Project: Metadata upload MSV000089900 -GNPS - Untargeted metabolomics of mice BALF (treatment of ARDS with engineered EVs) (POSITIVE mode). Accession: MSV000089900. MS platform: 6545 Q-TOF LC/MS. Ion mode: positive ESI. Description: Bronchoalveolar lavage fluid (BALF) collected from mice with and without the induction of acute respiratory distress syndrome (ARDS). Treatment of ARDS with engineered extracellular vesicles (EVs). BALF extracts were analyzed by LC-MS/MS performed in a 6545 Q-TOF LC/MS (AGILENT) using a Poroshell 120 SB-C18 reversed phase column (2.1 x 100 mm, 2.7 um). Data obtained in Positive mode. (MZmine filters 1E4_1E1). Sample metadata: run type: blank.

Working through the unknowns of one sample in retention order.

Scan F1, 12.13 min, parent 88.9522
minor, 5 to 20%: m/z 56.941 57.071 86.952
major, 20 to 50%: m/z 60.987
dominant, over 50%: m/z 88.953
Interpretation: Likely inorganic or metal-containing ion.

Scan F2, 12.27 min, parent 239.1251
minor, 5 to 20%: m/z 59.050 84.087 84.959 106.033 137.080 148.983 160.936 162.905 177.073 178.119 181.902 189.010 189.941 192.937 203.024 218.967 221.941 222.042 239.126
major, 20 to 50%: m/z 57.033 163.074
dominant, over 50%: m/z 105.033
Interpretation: Formula: undetermined. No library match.

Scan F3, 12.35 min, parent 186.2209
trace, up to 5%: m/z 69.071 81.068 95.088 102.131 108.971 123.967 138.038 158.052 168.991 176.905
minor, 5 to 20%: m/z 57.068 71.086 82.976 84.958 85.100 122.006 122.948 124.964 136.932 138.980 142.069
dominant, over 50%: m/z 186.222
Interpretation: Best ion formula, uncertain: C12H28N+.

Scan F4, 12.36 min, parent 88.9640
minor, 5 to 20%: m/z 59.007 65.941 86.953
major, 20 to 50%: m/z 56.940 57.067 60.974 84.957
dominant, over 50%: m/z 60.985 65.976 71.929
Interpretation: Likely inorganic or metal-containing ion.

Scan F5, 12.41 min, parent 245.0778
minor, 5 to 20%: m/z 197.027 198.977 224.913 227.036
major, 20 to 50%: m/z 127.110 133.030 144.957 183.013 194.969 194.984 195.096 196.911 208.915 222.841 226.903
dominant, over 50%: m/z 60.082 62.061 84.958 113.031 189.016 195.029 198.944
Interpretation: Neutral losses: C4H8 to 189.016. Formula: undetermined. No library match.

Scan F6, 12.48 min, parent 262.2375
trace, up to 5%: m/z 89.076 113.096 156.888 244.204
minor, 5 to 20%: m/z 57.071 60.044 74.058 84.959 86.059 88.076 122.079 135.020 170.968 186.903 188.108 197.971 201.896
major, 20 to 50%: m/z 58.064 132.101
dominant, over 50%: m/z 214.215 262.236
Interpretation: Best ion formula, uncertain: C14H32NO3+.
Peak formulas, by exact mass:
  m/z 57.071 C4H9+
  m/z 58.064 C3H8N+
  m/z 60.044 C2H6NO+
  m/z 86.059 C4H8NO+
  m/z 88.076 C4H10NO+
  m/z 113.096 C7H13O+
  m/z 122.079 C4H12NO3+
  m/z 132.101 C6H14NO2+
  m/z 214.215 C13H28NO+ loss of CH4O2
  m/z 262.236 C14H32NO3+ precursor

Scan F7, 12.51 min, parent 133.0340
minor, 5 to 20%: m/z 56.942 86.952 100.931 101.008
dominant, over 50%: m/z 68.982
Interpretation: Likely magnesium adduct ion: MgC3H9O4+.

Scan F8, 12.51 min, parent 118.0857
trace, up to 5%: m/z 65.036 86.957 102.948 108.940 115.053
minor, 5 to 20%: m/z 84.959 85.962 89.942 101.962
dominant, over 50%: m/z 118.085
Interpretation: Likely inorganic or metal-containing ion.

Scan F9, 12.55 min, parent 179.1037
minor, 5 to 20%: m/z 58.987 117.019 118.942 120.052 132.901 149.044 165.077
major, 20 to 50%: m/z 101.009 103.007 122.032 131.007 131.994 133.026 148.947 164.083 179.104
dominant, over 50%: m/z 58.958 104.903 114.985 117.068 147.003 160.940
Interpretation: Best ion formula, uncertain: C9H16NaO2+. Another ion of the same compound would help confirm this. Some main peaks are unassigned, so the spectrum may be mixed.

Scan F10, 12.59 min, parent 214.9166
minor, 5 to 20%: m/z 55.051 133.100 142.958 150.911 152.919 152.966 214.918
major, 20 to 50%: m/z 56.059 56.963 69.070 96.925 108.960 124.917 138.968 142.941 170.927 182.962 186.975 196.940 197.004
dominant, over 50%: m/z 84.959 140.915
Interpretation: Neutral losses: CO2 to 170.927, C2H2O3 to 140.915. Formula: undetermined. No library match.

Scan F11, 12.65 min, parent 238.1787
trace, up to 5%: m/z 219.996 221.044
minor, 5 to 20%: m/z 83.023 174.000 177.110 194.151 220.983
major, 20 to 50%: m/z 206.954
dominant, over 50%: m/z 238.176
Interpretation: The ion is C12H25NNaO2+. Another ion of the same compound would help confirm this.

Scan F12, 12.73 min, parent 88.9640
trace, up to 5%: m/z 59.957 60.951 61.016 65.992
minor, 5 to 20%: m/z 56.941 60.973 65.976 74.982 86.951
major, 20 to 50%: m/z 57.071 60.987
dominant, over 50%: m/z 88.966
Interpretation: Likely inorganic or metal-containing ion.

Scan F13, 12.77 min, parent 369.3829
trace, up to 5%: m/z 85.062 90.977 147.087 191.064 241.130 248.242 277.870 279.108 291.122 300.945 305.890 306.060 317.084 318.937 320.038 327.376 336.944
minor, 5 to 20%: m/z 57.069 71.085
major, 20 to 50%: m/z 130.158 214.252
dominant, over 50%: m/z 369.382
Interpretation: Best ion formula, uncertain: C23H49N2O+. This scan alone may not settle the call.
Peak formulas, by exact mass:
  m/z 57.069 C4H9+
  m/z 71.085 C5H11+
  m/z 130.158 C8H20N+
  m/z 214.252 C14H32N+
  m/z 327.376 C21H47N2+ loss of C2H2O
  m/z 369.382 C23H49N2O+ precursor
Ranked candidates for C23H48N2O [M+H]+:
  1-octyl-3-tetradecylurea, CCCCCCCCCCCCCCNC(=O)NCCCCCCCC: 0.25
  none of these: 0.75

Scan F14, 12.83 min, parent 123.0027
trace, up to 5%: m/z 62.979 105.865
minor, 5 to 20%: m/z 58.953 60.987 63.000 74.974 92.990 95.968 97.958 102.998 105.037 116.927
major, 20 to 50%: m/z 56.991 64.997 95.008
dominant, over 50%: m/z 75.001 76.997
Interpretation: Likely inorganic or metal-containing ion. This scan alone may not settle the call.

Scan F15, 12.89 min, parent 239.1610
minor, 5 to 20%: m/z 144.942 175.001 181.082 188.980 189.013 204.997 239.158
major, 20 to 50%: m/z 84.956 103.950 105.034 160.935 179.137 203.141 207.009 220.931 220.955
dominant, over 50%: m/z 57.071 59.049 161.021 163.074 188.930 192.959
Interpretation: Formula: undetermined. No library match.

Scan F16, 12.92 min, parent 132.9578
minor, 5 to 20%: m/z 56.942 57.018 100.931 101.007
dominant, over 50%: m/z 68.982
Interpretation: Likely inorganic or metal-containing ion.

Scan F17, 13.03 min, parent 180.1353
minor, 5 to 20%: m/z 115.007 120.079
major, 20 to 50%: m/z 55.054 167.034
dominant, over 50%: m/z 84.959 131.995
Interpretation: Best ion formula, uncertain: C9H19NNaO+. Another ion of the same compound would help confirm this. Some main peaks are unassigned, so the spectrum may be mixed.

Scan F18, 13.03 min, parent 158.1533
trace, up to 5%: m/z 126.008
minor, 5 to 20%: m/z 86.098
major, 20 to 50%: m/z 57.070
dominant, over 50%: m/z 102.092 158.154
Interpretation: Ion C9H20NO+, likely [M+H]+ of C9H19NO; structure open. This scan alone may not settle the call.
Peak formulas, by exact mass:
  m/z 57.070 C4H9+
  m/z 86.098 C5H12N+ loss of C4H8O
  m/z 102.092 C5H12NO+ loss of C4H8
  m/z 158.154 C9H20NO+ precursor

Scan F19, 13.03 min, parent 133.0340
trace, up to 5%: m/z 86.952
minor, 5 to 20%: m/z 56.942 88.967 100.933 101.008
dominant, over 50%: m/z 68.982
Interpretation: Likely magnesium adduct ion: MgC3H9O4+.

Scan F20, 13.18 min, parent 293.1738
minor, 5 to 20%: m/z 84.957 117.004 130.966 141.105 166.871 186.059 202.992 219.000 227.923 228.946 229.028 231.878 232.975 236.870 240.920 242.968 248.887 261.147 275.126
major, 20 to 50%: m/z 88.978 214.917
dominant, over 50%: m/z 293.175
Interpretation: Best ion formula, uncertain: C17H25O4+. This scan alone may not settle the call. Some main peaks are unassigned, so the spectrum may be mixed.

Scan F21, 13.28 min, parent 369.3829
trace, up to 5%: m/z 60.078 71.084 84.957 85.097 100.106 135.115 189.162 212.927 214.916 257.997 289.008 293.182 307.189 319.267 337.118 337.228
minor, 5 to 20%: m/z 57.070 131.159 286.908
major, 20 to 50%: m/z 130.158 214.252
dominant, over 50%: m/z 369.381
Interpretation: Ranked ion formulas (unconfirmed): C23H49N2O+ 0.17. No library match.

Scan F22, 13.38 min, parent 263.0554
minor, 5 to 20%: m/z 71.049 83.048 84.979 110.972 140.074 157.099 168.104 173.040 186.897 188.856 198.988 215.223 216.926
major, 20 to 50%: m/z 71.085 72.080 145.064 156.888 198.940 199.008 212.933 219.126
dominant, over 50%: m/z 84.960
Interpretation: Formula: undetermined. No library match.
